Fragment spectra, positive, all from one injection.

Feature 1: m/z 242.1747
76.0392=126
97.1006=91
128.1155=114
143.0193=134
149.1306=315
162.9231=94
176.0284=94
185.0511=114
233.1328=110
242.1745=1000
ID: Best ion formula, uncertain: C13H24NO3+. RT 3.2 min.

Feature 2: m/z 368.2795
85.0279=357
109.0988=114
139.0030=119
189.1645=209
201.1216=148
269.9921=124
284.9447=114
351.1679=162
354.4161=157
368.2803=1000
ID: Best ion formula, uncertain: C21H38NO4+. RT 3.3 min.

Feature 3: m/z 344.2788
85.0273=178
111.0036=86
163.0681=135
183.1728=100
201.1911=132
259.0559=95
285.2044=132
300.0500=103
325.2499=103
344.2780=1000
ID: Best ion formula, uncertain: C19H38NO4+. RT 3.3 min.

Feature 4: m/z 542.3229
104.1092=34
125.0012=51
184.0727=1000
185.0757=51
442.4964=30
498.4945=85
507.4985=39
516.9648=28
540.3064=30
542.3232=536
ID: C28H49NO7P+; most likely C28H48NO7P as [M+H]+. No structure assigned. A better scan would help confirm this. Estimated probability 0.73. RT 3.7 min.
Assigned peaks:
- 184.0727 C5H15NO4P+
- 542.3232 C28H49NO7P+ (precursor)

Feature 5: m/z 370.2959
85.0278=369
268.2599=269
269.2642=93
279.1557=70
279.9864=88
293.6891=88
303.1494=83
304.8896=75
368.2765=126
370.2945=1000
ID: Best ion formula, uncertain: C21H40NO4+. RT 3.6 min.

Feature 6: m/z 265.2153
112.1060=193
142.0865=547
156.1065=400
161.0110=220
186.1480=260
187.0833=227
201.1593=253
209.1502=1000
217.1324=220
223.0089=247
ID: No confident formula. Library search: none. RT 3.2 min.

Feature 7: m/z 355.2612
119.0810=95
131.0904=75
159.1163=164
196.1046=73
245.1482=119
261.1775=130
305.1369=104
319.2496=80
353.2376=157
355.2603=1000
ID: Best ion formula, uncertain: C24H35O2+. A better scan would help confirm this. RT 3.1 min.

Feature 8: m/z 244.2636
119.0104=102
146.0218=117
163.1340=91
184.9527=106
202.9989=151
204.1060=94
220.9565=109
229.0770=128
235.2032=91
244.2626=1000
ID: Best ion formula, uncertain: C15H34NO+. A better scan would help confirm this. RT 3.2 min.

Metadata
Source: Mus musculus
Instrument: maXis
Sample metadata: health: autism spectrum disorder model
Study: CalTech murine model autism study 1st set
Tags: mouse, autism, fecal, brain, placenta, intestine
